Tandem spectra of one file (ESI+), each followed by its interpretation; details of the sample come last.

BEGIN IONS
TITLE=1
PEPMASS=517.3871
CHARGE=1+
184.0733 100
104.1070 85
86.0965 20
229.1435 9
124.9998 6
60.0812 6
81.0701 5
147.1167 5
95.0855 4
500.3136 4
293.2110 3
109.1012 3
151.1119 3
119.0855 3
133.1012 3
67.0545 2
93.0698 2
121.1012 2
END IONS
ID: Low-mass fragments fit 104.1070 C5H14NO+, 86.0965 C5H12N+, 60.0812 C3H10N+. Retention 4.9 min.

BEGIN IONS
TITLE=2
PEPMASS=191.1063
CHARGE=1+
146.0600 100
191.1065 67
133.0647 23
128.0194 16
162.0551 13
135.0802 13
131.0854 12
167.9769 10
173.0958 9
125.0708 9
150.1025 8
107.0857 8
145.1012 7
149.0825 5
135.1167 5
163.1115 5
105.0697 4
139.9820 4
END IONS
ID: Best ion formula, uncertain: C12H15O2+. May be an in-source fragment. Much of the strong signal is not assigned to this ion. Retention 4.6 min.

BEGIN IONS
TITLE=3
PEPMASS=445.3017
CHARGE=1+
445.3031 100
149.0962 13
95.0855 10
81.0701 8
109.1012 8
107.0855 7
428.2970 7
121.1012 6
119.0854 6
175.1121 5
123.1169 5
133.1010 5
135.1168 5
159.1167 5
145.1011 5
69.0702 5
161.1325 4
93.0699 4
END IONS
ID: Best ion formula, uncertain: C24H42N2NaO4+. This ion alone may not settle the call. Confidence 0.62. Retention 4.9 min.
Peaks: 69.0702: C5H9+ | 81.0701: C6H9+ | 93.0699: C7H9+ | 95.0855: C7H11+ | 107.0855: C8H11+ | 109.1012: C8H13+ | 119.0854: C9H11+ | 123.1169: C9H15+ | 135.1168: C10H15+ | 145.1011: C11H13+ | 149.0962: C10H13O+ | 159.1167: C12H15+ | 161.1325: C12H17+ | 175.1121: C12H15O+ | 445.3031: C24H42N2NaO4+ (precursor)

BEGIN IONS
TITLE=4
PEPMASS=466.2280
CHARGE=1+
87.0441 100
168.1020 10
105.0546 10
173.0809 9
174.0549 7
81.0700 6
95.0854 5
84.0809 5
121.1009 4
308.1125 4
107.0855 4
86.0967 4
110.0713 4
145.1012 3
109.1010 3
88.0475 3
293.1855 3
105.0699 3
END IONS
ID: Low-mass fragments fit 105.0546 C4H9O3+, 95.0854 C7H11+, 87.0441 C4H7O2+, 81.0700 C6H9+. Retention 3.3 min.

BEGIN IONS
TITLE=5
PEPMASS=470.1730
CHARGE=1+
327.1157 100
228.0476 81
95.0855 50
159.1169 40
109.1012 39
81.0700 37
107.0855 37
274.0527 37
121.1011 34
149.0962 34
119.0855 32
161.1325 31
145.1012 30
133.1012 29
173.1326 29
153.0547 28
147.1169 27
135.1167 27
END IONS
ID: Low-mass fragments fit 173.1326 C13H17+, 161.1325 C12H17+, 159.1169 C12H15+, 153.0547 C8H9O3+, 149.0962 C10H13O+, 147.1169 C11H15+, 145.1012 C11H13+, 135.1167 C10H15+, 119.0855 C9H11+, 109.1012 C8H13+, 107.0855 C8H11+, 95.0855 C7H11+, 81.0700 C6H9+. Retention 4.5 min.

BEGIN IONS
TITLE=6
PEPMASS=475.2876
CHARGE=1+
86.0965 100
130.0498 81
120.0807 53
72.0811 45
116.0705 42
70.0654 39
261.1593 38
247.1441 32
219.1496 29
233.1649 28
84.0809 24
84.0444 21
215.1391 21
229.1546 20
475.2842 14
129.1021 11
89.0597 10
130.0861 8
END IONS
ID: Low-mass fragments fit 130.0498 C5H8NO3+, 120.0807 C8H10N+, 116.0705 C5H10NO2+, 89.0597 C4H9O2+, 86.0965 C5H12N+, 84.0809 C5H10N+, 84.0444 C4H6NO+, 72.0811 C4H10N+, 70.0654 C4H8N+. Retention 2.7 min.

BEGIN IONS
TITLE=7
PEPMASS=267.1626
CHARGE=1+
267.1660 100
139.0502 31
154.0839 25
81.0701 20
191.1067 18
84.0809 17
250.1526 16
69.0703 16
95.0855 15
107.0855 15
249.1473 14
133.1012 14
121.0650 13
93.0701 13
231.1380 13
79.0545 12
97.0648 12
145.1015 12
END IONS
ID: Low-mass fragments fit 145.1015 C11H13+, 107.0855 C8H11+, 95.0855 C7H11+, 93.0701 C7H9+, 84.0809 C5H10N+, 81.0701 C6H9+, 79.0545 C6H7+, 69.0703 C5H9+. Retention 2.6 min.

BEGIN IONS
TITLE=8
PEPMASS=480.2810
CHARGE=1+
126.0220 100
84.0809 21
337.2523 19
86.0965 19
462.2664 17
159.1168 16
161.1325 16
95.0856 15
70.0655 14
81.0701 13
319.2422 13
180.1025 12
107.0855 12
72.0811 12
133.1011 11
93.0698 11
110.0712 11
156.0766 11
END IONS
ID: Low-mass fragments fit 161.1325 C12H17+, 159.1168 C12H15+, 156.0766 C6H10N3O2+, 107.0855 C8H11+, 95.0856 C7H11+, 93.0698 C7H9+, 86.0965 C5H12N+, 84.0809 C5H10N+, 81.0701 C6H9+, 72.0811 C4H10N+, 70.0655 C4H8N+. Tentative formulas, best first: C23H38N5O6+ (score 0.19, explains 90%). Retention 3.1 min.

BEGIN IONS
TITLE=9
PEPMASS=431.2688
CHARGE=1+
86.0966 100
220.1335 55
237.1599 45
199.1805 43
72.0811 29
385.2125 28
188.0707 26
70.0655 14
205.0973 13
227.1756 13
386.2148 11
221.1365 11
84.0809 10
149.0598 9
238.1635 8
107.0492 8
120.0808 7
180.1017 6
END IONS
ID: Low-mass fragments fit 120.0808 C8H10N+, 86.0966 C5H12N+, 84.0809 C5H10N+, 72.0811 C4H10N+, 70.0655 C4H8N+. Tentative formulas, best first: C28H35N2O2+ (score 0.41, explains 83%). Retention 2.8 min.

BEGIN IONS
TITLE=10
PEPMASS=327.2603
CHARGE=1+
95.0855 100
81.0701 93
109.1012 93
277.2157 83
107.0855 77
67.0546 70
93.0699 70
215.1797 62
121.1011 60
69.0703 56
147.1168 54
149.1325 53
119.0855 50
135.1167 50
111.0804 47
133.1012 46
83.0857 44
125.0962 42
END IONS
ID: Low-mass fragments fit 125.0962 C8H13O+, 119.0855 C9H11+, 109.1012 C8H13+, 107.0855 C8H11+, 95.0855 C7H11+, 93.0699 C7H9+, 83.0857 C6H11+, 81.0701 C6H9+, 69.0703 C5H9+, 67.0546 C5H7+. Retention 4.5 min.

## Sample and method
Organism or sample type: Mus musculus
Instrument: Q Exactive
Study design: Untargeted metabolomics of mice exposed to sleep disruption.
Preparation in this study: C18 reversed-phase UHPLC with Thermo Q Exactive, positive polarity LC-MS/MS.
Sample: method: C18 reversed-phase UHPLC, positive mode, Q Exactive; strain: C57BL/6N; treatment: sleep disruption (group not specified)
Data set: ONR MouseStudy
Repository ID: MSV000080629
